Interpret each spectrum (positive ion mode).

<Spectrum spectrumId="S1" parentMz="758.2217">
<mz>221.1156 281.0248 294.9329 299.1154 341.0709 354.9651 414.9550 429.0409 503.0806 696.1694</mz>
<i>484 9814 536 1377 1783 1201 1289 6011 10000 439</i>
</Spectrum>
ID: Likely siloxane background ion. A better scan would help confirm this. Estimated probability 0.93. RT = 2.4 min

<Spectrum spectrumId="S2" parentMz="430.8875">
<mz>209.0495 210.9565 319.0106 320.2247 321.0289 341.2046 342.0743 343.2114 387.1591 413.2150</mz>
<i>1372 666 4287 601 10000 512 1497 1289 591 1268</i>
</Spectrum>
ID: Likely inorganic or metal-containing ion. A better scan would help confirm this. Estimated probability 0.78. RT = 2.4 min

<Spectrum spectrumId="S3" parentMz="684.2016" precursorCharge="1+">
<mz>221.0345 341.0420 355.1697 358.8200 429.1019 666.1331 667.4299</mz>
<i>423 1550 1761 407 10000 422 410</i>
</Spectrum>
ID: Likely siloxane background ion. A better scan would help confirm this. Estimated probability 0.93. RT = 2.5 min

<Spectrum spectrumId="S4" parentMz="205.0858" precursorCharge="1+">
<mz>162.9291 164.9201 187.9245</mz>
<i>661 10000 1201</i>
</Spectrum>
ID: Likely inorganic or metal-containing ion. Estimated probability 0.80. RT = 2.5 min

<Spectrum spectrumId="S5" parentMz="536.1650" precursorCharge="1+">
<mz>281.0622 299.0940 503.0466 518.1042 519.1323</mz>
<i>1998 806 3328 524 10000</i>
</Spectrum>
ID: Likely siloxane background ion. A better scan would help confirm this. Estimated probability 0.93. RT = 2.5 min

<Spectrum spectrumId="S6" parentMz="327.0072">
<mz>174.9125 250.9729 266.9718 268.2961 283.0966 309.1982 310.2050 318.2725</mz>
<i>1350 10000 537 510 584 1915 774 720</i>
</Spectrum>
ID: Best ion formula, uncertain: C9H19Cl3O4P+. A better scan would help confirm this. Some main peaks are unassigned, so the spectrum may be mixed. RT = 2.6 min

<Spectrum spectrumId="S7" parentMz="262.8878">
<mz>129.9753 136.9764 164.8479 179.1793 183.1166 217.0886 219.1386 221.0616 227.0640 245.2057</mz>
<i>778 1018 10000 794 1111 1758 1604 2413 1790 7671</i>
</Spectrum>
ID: Likely inorganic or metal-containing ion. A better scan would help confirm this. Estimated probability 0.76. RT = 2.6 min

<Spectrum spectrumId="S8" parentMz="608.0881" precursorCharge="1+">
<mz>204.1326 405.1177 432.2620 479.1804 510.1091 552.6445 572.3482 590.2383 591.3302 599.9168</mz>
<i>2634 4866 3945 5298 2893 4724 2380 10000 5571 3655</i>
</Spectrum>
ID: Best ion formula, uncertain: C17H28N3O17P2+. A better scan would help confirm this. Some main peaks are unassigned, so the spectrum may be mixed. RT = 2.6 min

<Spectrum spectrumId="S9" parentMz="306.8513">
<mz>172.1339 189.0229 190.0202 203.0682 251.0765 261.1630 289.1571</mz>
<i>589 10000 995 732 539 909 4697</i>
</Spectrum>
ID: Likely inorganic or metal-containing ion. A better scan would help confirm this. Estimated probability 0.78. RT = 2.7 min

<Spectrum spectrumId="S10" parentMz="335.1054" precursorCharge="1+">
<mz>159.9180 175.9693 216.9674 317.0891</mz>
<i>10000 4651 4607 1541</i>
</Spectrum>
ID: Composition C16H19N2O4S+; not identified further. A better scan would help confirm this. RT = 2.7 min

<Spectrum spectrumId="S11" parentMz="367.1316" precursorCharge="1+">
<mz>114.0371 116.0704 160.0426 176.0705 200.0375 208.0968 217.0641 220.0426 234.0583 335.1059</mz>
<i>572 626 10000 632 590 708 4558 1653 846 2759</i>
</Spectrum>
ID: Neutral losses: CH4O to 335.1059. Likely COC(=O)C(NC(=O)Cc1ccccc1)C1NC(C(=O)O)C(C)(C)S1 (C17H22N2O5S, [M+H]+). Class: Carboxylic acids and derivatives. Estimated probability 0.72. RT = 2.7 min.
Candidates for C17H22N2O5S [M+H]+, with the chance of each: COC(=O)C(NC(=O)Cc1ccccc1)C1NC(C(=O)O)C(C)(C)S1, p=72% | not listed, p=28%

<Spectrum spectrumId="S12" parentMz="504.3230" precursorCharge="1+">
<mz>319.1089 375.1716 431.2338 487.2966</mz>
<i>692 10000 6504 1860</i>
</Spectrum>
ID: Neutral losses: NH3 to 487.2966. Best ion formula, uncertain: C29H47NO4P+. Estimated probability 0.59. RT = 2.8 min.
Candidates for C29H43O4P [M+NH4]+, with the chance of each: CC(C)(C)c1cc2c(c(C(C)(C)C)c1)OP(=O)(O)Oc1c(cc(C(C)(C)C)cc1C(C)(C)C)C2, p=47% | not listed, p=53%

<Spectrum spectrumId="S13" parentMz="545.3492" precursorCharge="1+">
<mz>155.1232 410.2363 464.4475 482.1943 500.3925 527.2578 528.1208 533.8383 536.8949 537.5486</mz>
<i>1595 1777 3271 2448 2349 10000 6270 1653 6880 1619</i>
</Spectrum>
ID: Best ion formula, uncertain: C31H50N2O4P+. Another ion of the same compound would help confirm this. Some main peaks are unassigned, so the spectrum may be mixed. RT = 2.8 min

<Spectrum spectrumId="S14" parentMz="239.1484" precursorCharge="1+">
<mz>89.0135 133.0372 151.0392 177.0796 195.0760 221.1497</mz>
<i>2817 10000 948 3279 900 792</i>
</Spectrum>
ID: Composition C10H23O6+; not identified further. A better scan would help confirm this. Some main peaks are unassigned, so the spectrum may be mixed. RT = 2.9 min

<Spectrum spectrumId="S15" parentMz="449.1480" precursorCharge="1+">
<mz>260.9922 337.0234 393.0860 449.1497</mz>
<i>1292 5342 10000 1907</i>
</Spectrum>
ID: Neutral losses: C4H8 to 393.0860. Best ion formula, uncertain: C19H31O8P2+. A better scan would help confirm this. Estimated probability 0.71. RT = 2.9 min.
Candidates for C19H30O8P2 [M+H]+, with the chance of each: CC(C)(C)c1ccc(OP2(=O)OCC3(COP(=O)(O)OC3)CO2)c(C(C)(C)C)c1, p=32% | not listed, p=68%

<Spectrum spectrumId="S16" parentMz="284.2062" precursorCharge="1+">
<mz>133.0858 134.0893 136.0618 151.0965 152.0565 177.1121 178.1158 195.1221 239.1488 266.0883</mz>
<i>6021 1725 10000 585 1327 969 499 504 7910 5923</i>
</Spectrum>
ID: Neutral losses: C2H7N to 239.1488. Best ion formula, uncertain: C12H30NO6+. RT = 3.0 min

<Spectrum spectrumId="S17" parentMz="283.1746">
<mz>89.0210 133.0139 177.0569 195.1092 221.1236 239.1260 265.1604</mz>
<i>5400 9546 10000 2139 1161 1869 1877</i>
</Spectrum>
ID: Composition C12H27O7+; not identified further. A better scan would help confirm this. Some main peaks are unassigned, so the spectrum may be mixed. RT = 3.0 min

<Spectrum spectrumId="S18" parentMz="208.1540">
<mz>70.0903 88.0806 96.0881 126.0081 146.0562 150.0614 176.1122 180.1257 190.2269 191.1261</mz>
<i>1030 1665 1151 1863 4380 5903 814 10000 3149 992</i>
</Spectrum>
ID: Best ion formula, uncertain: C9H22NO4+. A better scan would help confirm this. Some main peaks are unassigned, so the spectrum may be mixed. RT = 3.1 min

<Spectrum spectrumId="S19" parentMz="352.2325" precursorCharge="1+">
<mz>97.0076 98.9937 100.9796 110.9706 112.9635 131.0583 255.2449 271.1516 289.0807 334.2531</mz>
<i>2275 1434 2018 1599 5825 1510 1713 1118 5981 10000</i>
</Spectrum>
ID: Composition C16H34NO7+; not identified further. A better scan would help confirm this. Some main peaks are unassigned, so the spectrum may be mixed. RT = 3.1 min

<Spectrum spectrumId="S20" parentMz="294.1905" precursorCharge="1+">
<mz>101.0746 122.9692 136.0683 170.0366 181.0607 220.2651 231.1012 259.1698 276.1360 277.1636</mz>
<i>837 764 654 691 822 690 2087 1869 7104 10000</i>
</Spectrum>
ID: Neutral losses: NH3 to 277.1636. Best ion formula, uncertain: C13H28NO6+. Some main peaks are unassigned, so the spectrum may be mixed. RT = 3.2 min

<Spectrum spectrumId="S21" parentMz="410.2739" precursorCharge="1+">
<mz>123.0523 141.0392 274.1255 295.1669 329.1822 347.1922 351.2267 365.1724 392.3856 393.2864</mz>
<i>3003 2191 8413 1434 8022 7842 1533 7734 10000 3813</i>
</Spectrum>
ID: Best ion formula, uncertain: C19H40NO8+. A better scan would help confirm this. Some main peaks are unassigned, so the spectrum may be mixed. RT = 3.2 min

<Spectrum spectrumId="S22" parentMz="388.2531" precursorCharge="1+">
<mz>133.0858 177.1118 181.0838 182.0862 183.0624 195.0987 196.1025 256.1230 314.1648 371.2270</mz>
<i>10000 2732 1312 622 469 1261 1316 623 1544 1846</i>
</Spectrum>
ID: Neutral losses: NH3 to 371.2270. By mass alone: 133.0858 C6H13O3+. Commonly read as 133.0858 (polyethylene glycol unit), though other structures fit. RT = 3.2 min

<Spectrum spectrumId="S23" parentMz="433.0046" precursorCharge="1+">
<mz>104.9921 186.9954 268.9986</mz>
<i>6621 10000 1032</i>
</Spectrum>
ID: Reads as salt cluster ion (C10H15O10Na6+). Estimated probability 0.87. RT = 3.3 min

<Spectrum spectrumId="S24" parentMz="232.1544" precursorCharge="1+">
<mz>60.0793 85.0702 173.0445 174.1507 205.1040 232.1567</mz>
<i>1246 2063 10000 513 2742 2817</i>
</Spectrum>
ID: Best ion formula, uncertain: C11H22NO4+. A better scan would help confirm this. Some main peaks are unassigned, so the spectrum may be mixed. RT = 3.4 min

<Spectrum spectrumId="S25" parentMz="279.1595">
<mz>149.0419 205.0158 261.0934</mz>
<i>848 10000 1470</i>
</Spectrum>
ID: Best ion formula, uncertain: C16H23O4+. A better scan would help confirm this. Some main peaks are unassigned, so the spectrum may be mixed. RT = 3.5 min

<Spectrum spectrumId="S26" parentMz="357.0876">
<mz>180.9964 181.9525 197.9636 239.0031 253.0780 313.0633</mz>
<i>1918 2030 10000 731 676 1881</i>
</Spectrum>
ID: Composition C16H18N2NaO4S+; not identified further. A better scan would help confirm this. RT = 3.7 min

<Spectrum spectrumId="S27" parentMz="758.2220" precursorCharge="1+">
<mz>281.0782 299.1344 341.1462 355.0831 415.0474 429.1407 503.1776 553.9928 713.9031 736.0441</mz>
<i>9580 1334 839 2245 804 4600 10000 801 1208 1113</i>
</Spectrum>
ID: Likely siloxane background ion. A better scan would help confirm this. Estimated probability 0.86. RT = 3.7 min

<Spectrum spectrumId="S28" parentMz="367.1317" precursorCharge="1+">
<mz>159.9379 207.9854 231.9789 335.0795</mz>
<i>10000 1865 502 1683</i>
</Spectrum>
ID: Composition C17H23N2O5S+; not identified further. A better scan would help confirm this. Some main peaks are unassigned, so the spectrum may be mixed. RT = 3.8 min

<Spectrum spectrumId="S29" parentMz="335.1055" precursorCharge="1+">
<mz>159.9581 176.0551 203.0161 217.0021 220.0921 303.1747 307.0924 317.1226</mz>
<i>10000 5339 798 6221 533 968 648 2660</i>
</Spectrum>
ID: Composition C16H19N2O4S+; not identified further. A better scan would help confirm this. RT = 3.8 min

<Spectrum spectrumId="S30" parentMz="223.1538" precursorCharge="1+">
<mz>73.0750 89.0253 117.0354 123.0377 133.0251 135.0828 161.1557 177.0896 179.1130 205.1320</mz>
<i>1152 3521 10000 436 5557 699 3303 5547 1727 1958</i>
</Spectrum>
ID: Composition C10H23O5+; not identified further. A better scan would help confirm this. Some main peaks are unassigned, so the spectrum may be mixed. RT = 3.9 min

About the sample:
Species: Homo sapiens
Instrument: LTQ Orbitrap Velos
Time: 3 hours
Material: Calu-3 2B4 cells
Treatment: MERS-CoV delta35 mutant infection
Method: lipidomics, positive mode
Study: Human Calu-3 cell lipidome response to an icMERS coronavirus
